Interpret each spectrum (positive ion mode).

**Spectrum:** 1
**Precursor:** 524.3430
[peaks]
> 116.0692 67 (C5H10NO2+)
> 120.0792 89 (C8H10N+)
> 136.0743 88 (C8H10NO+)
> 169.1333 53 (C9H17N2O+)
> 185.1643 14 (C10H21N2O+)
> 197.1281 63 (C10H17N2O2+)
> 213.1594 17
> 215.1386 13
> 217.1333 69 (C13H17N2O+)
> 233.1279 78
> 234.1312 13
> 245.1281 61
> 246.1313 10
> 261.1231 100
> 262.1265 17
> 263.1385 56
> 310.2122 19 (C16H28N3O3+)
> 312.1912 42 (C15H26N3O4+)
> 360.1915 30
> 408.1913 40
> 409.1945 13
> 409.2809 14
ID: Tentatively CC(C)CC(NC(=O)C(N)C(C)C)C(=O)N1CCCC1C(=O)NC(C(=O)N1CCCC1C(=O)O)C(C)C or a related isomer (C26H45N5O6, [M+H]+). This scan alone may not settle the call. Estimated probability 0.52. Elutes at 5.0 min.
Possible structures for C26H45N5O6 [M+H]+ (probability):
- CC(C)CC(NC(=O)C(N)C(C)C)C(=O)N1CCCC1C(=O)NC(C(=O)N1CCCC1C(=O)O)C(C)C 36%
- CCC(C)C(NC(=O)C(N)C(C)C)C(=O)N1CCCC1C(=O)NC(C(=O)N1CCCC1C(=O)O)C(C)C (in silico) 4%
- something else 60%

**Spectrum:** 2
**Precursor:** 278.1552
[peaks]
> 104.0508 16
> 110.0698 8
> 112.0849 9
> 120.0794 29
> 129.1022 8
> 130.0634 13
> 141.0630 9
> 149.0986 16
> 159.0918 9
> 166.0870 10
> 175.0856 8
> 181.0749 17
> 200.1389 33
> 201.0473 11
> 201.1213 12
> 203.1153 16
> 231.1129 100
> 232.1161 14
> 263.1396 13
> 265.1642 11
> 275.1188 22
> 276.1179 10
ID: Unknown. Elutes at 5.1 min.

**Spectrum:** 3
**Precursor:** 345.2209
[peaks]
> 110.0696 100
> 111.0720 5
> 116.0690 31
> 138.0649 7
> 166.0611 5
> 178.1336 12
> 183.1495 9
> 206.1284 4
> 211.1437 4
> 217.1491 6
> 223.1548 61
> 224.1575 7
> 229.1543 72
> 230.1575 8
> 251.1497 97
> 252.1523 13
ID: Likely magnesium adduct ion: MgC13H34N2O5Na+. Estimated probability 0.51. Elutes at 5.5 min.

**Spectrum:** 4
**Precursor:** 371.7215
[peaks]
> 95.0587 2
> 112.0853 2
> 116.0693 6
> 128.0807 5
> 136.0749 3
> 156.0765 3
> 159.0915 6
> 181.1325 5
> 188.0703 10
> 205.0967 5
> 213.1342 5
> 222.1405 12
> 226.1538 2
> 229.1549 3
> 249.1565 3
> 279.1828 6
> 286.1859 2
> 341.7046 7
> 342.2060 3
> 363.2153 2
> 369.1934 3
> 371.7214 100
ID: Fragments with one fitting formula: 116.0693 C5H10NO2+. Elutes at 5.6 min.

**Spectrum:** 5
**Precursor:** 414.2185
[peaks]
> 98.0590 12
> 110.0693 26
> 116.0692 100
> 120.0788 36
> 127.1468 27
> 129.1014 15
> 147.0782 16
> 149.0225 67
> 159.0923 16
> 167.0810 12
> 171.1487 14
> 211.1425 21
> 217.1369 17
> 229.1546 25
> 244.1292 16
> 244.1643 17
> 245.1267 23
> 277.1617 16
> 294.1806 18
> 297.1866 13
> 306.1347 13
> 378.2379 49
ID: Losses from the precursor: HCl to 378.2379. Fragments with one fitting formula: 127.1468 C9H19+, 116.0692 C5H10NO2+. Elutes at 5.7 min.

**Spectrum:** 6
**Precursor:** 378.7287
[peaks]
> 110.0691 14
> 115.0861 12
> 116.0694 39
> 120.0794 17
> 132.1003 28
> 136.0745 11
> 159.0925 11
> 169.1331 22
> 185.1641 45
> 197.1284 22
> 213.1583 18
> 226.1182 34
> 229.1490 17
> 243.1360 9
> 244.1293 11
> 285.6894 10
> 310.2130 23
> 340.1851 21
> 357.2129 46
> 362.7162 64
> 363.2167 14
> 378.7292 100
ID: Fragments with one fitting formula: 116.0694 C5H10NO2+, 115.0861 C5H11N2O+. Elutes at 5.7 min.

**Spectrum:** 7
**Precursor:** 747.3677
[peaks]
> 116.0690 28 (C5H10NO2+)
> 120.0798 11 (C8H10N+)
> 136.0746 12 (C8H10NO+)
> 183.1489 14 (C10H19N2O+)
> 211.1423 16 (C11H19N2O2+)
> 213.1212 15 (C10H17N2O3+)
> 215.1392 20
> 229.1543 43
> 233.1278 100
> 234.1305 13
> 244.1289 26
> 245.1283 12
> 261.1235 49
> 326.2054 15
> 372.1935 14
> 376.1870 60
> 377.1899 14
> 469.2466 26
> 473.2742 23
> 474.2790 20
> 604.3141 14
> 632.3093 13
ID: Likely formula C39H50N6O9 ([M+H]+, ion C39H51N6O9+). This scan alone may not settle the call. Estimated probability 0.89. Elutes at 6.2 min.

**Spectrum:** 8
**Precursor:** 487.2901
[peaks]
> 116.0682 9
> 119.0834 6 (C9H11+)
> 120.0808 6 (C8H10N+)
> 132.0793 38 (C9H10N+)
> 147.0795 15 (C10H11O+)
> 155.0812 9 (C7H11N2O2+)
> 169.1335 7 (C9H17N2O+)
> 188.1433 59 (C13H18N+)
> 215.1387 100
> 216.1412 13
> 226.1185 8
> 229.1329 28 (C14H17N2O+)
> 229.1540 16
> 245.1649 49 (C15H21N2O+)
> 246.1695 8
> 257.1282 8
> 272.1590 6
> 273.1592 52 (C16H21N2O2+)
> 274.1641 6
> 374.2071 44
> 375.2099 14
> 487.2901 24 (precursor)
ID: Likely formula C26H38N4O5 ([M+H]+, ion C26H39N4O5+). Estimated probability 0.75. Elutes at 6.3 min.

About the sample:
Source: Photorhabdus
Instrument: impact
Preparation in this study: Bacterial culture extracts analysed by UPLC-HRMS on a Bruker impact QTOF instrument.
Project: Xenorhabdus Photorhabdus GoetheUni
Keywords: Xenorhabdus, Photorhabus
Repository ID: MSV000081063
